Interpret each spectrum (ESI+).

spec = Spectrum(SpectrumId="S1", SelectedIonMz=389.2121, mass=[149.022, 347.166, 389.212], intensity=[71, 137, 1000], ion=["", "C14H28NaO8+ loss of C3H6", "precursor"])
ID: Likely formula C17H34O8 ([M+Na]+, ion C17H34NaO8+). This scan alone may not settle the call. Confidence 0.90. tR 256 s.
Ranked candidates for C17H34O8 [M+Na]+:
- CC(O)COC(C)COC(C)COC(C)COC(C)COCC(=O)O (in silico) 8%
- CC(CO)OCC(C)OCC(C)OCC(C)OCC(C)OCC(=O)O (in silico) 6%
- none of these 86%

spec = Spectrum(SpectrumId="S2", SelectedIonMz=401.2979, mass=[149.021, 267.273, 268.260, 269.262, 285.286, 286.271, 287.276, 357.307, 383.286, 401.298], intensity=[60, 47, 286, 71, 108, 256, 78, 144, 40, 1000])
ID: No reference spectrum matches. Ranked ion formulas (unconfirmed): C21H41N2O5+, score 0.19. Losses from the precursor: H2O to 383.286, CO2 to 357.307. tR 295 s.

spec = Spectrum(SpectrumId="S3", SelectedIonMz=240.2321, mass=[95.087, 109.102, 123.114, 140.105, 142.998, 165.166, 183.173, 184.173, 240.230], intensity=[106, 52, 74, 54, 46, 41, 255, 67, 1000], ion=["C7H11+", "C8H13+", "", "C8H14NO+", "", "C12H21+ loss of C3H9NO", "C12H23O+ loss of C3H7N", "", "precursor"])
ID: Best ion formula, uncertain: C15H30NO+. Possibly formed in the source. Confidence 0.81. tR 375 s.

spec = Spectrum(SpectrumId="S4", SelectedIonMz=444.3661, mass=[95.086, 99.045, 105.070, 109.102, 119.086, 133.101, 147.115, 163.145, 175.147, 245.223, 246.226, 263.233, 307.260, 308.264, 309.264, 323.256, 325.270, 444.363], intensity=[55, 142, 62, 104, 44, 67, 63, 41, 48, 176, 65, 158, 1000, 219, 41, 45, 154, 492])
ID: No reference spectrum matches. Formula: undetermined. Fragments with one fitting formula: 109.102 C8H13+, 95.086 C7H11+. tR 414 s.

spec = Spectrum(SpectrumId="S5", SelectedIonMz=369.3810, mass=[324.323, 325.327, 369.380], intensity=[1000, 191, 168], ion=["C21H42NO+ loss of C2H7N", "", "precursor"])
ID: Likely Stearamidopropyl dimethylamine, CCCCCCCCCCCCCCCCCC(=O)NCCCN(C)C or a close isomer (C23H48N2O, [M+H]+). Class: Fatty Acyls. Confidence 0.80. tR 518 s.
Ranked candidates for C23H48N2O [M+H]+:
- Stearamidopropyl dimethylamine, CCCCCCCCCCCCCCCCCC(=O)NCCCN(C)C 80%
- none of these 20%

spec = Spectrum(SpectrumId="S6", SelectedIonMz=386.3600, mass=[297.276, 298.282, 386.358], intensity=[1000, 259, 146], ion=["C19H37O2+ loss of C4H11NO", "", ""])
ID: Best ion formula, uncertain: C23H48NO3+. This scan alone may not settle the call. Confidence 0.83. tR 526 s.

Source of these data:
Source given for the study: Homo sapiens
Mass spectrometer: maXis
Material: child mattress dust
Health: no asthma
Project: Mattress Dust
MassIVE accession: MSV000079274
